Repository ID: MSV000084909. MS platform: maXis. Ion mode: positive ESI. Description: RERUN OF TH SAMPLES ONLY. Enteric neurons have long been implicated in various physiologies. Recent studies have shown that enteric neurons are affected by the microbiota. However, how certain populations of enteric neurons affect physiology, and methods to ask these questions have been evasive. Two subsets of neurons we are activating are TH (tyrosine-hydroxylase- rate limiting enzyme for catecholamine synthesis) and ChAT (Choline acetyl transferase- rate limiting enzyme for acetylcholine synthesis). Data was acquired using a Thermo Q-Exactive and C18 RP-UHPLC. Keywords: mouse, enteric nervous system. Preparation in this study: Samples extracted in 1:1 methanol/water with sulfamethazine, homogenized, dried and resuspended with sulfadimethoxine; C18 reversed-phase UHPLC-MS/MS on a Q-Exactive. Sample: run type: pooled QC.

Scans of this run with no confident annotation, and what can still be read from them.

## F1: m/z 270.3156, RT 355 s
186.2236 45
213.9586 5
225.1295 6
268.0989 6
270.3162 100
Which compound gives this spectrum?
Ion formula C18H40N+; adduct and structure open. A better scan would help confirm this.

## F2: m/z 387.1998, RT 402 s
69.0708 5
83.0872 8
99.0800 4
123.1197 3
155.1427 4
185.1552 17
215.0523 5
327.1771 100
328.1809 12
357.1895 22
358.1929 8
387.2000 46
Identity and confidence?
Assigned ions: 357.1895 C16H30NaO7+, 327.1771 C15H28NaO6+, 215.0523 C7H12NaO6+, 69.0708 C5H9+. Best ion formula, uncertain: C17H32NaO8+.

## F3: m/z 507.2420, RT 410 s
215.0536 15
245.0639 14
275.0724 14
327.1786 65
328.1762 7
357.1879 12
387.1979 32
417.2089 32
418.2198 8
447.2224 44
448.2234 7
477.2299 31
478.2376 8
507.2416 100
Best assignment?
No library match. No formula scored well. Neutral losses: CH2O to 477.2299, C6H12O6 to 327.1786.

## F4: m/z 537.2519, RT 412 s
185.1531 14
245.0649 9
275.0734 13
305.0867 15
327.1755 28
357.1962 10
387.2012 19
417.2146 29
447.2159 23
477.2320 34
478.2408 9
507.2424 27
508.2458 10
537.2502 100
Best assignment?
Fragment formulas: 507.2424 C21H40NaO12+, 387.2012 C19H31O8+, 275.0734 C9H16NaO8+, 185.1531 C11H21O2+. Best ion formula, uncertain: C22H42NaO13+.

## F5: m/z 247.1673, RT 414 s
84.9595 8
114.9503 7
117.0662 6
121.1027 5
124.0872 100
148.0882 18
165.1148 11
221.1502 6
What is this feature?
Best ion formula, uncertain: C12H19N6+. This spectrum alone may not be enough to confirm it.

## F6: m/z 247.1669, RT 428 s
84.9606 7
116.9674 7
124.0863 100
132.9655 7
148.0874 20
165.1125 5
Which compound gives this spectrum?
Peaks explained: 148.0874 C8H10N3+, 124.0863 C6H10N3+. Best ion formula, uncertain: C12H19N6+.

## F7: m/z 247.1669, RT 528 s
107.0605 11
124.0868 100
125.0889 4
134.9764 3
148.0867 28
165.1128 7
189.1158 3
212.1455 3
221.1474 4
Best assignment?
Peaks explained: 148.0867 C8H10N3+, 124.0868 C6H10N3+, 107.0605 C6H7N2+. Best ion formula, uncertain: C12H19N6+.

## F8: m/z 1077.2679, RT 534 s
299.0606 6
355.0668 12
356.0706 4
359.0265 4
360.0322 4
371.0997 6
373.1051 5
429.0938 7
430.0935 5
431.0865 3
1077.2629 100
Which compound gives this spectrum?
Reads as siloxane background ion.

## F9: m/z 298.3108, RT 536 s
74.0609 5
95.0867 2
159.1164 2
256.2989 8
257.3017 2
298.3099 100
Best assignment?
Ion formula C19H40NO+; adduct and structure open. A better scan would help confirm this.

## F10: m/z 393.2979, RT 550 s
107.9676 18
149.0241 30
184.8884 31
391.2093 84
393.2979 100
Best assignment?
Best ion formula, uncertain: C22H42NaO4+. A better scan would help confirm this.

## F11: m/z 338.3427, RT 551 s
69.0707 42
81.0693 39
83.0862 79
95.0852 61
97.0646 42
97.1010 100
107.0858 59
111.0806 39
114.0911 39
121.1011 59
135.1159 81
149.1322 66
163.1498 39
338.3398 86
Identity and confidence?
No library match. No formula scored well. Small ions: 121.1011 C9H13+, 114.0911 C6H12NO+, 111.0806 C7H11O+, 107.0858 C8H11+, 97.1010 C7H13+, 97.0646 C6H9O+, 95.0852 C7H11+.

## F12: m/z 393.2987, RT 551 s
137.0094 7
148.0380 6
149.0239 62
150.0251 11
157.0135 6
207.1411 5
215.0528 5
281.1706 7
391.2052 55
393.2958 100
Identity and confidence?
Best ion formula, uncertain: C22H42NaO4+. A better scan would help confirm this.

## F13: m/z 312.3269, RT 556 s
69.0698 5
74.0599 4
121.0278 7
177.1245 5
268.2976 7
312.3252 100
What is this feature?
Ion formula C20H42NO+; adduct and structure open. A better scan would help confirm this.

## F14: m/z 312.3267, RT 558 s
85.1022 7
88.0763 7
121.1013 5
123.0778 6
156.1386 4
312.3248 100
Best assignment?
Fragments: 88.0763 C4H10NO+, 85.1022 C6H13+. Likely formula C20H41NO ([M+H]+, ion C20H42NO+).
Ranked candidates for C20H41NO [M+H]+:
4-hexadecylmorpholine, CCCCCCCCCCCCCCCCN1CCOCC1: 0.35
Icosanamide, CCCCCCCCCCCCCCCCCCCC(N)=O: 0.08
something else: 0.57

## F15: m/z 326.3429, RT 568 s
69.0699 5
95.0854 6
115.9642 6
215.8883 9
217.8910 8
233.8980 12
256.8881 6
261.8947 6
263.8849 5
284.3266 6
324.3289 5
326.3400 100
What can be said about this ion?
Best ion formula, uncertain: C21H44NO+. A better scan would help confirm this.

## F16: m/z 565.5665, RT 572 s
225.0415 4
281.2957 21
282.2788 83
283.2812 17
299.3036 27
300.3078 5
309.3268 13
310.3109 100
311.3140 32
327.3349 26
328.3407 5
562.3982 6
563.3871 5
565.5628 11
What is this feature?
Best ion formula, uncertain: C36H73N2O2+. This spectrum alone may not be enough to confirm it.
Ranked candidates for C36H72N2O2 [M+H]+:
N-[2-(hexadecanoylamino)ethyl]octadecanamide, CCCCCCCCCCCCCCCCCC(=O)NCCNC(=O)CCCCCCCCCCCCCCC: 0.11
CCCCCCCCCCCCCCCC(=O)NCCN(CC)C(=O)CCCCCCCCCCCCCCC (in silico): 0.05
something else: 0.84

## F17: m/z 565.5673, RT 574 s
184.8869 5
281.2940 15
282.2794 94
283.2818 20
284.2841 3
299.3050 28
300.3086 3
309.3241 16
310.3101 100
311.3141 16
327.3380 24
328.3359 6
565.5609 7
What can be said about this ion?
Fragment formulas: 327.3380 C20H43N2O+, 310.3101 C20H40NO+, 299.3050 C18H39N2O+, 282.2794 C18H36NO+. [M+H]+ of C36H72N2O2; probably N-[2-(hexadecanoylamino)ethyl]octadecanamide, CCCCCCCCCCCCCCCCCC(=O)NCCNC(=O)CCCCCCCCCCCCCCC or a near isomer.
Ranked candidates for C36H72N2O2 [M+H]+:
N-[2-(hexadecanoylamino)ethyl]octadecanamide, CCCCCCCCCCCCCCCCCC(=O)NCCNC(=O)CCCCCCCCCCCCCCC: 0.73
something else: 0.27

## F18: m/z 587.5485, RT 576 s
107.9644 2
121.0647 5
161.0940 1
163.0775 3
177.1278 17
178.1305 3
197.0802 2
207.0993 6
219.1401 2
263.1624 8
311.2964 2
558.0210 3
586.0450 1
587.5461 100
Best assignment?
Ion formula C36H72N2NaO2+; adduct and structure open. This ion alone may not settle the call.

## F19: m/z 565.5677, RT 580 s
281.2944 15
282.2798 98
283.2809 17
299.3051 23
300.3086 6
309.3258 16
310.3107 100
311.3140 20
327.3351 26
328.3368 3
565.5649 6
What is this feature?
Main product ions: 310.3107 C20H40NO+, 299.3051 C18H39N2O+, 282.2798 C18H36NO+. [M+H]+ of C36H72N2O2; probably N-[2-(hexadecanoylamino)ethyl]octadecanamide, CCCCCCCCCCCCCCCCCC(=O)NCCNC(=O)CCCCCCCCCCCCCCC or a near isomer. Class: Fatty Acyls.
Ranked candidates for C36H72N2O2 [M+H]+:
N-[2-(hexadecanoylamino)ethyl]octadecanamide, CCCCCCCCCCCCCCCCCC(=O)NCCNC(=O)CCCCCCCCCCCCCCC: 0.73
something else: 0.27

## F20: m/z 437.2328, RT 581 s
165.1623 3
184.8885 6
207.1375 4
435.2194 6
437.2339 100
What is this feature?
Best ion formula, uncertain: C27H33O5+.

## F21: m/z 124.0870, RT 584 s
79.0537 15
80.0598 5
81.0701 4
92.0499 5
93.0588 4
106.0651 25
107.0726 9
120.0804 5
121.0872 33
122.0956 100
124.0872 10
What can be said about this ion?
Best ion formula, uncertain: C6H10N3+. This spectrum alone may not be enough to confirm it. Some main peaks are unassigned, so the spectrum may be mixed.

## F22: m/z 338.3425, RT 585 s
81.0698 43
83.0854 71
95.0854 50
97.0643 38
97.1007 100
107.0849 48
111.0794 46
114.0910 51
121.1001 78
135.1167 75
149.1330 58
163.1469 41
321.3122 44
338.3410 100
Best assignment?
Fragments: 149.1330 C11H17+, 135.1167 C10H15+, 97.1007 C7H13+, 83.0854 C6H11+. Likely formula C22H43NO ([M+H]+, ion C22H44NO+). Class: Fatty Acyls.

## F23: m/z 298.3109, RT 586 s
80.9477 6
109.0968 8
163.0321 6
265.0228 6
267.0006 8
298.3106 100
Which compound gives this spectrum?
Best ion formula, uncertain: C19H40NO+.

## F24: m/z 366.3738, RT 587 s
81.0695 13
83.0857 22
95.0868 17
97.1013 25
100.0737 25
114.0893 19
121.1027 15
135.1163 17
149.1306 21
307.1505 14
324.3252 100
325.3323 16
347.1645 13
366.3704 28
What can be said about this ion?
Peaks explained: 97.1013 C7H13+, 83.0857 C6H11+. Ion formula C24H48NO+; adduct and structure open.

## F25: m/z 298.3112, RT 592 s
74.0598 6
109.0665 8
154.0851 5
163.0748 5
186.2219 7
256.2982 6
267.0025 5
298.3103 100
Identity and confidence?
Main product ions: 186.2219 C12H28N+, 74.0598 C3H8NO+. Best ion formula, uncertain: C19H40NO+.

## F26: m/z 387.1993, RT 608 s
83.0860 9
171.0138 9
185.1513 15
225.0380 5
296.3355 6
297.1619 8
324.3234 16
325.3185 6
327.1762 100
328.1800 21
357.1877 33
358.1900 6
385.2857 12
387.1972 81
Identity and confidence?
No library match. No formula scored well. Neutral losses: CH2O to 357.1877. Small ions: 83.0860 C6H11+.

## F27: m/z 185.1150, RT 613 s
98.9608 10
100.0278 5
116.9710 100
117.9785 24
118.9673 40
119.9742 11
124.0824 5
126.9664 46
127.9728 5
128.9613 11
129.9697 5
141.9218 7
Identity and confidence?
Reads as inorganic or metal-containing ion.

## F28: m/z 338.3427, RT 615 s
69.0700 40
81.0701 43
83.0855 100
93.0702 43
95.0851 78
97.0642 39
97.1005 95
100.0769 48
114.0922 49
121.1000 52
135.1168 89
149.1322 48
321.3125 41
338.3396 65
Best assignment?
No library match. No formula scored well. Small ions: 135.1168 C10H15+, 95.0851 C7H11+, 93.0702 C7H9+, 83.0855 C6H11+, 81.0701 C6H9+, 69.0700 C5H9+.

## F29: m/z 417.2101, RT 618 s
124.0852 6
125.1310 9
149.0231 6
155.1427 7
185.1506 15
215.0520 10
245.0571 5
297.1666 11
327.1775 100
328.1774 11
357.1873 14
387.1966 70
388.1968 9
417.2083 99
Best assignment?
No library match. No formula scored well. Neutral losses: C2H4O2 to 357.1873. Small ions: 155.1427 C10H19O+, 149.0231 C8H5O3+.
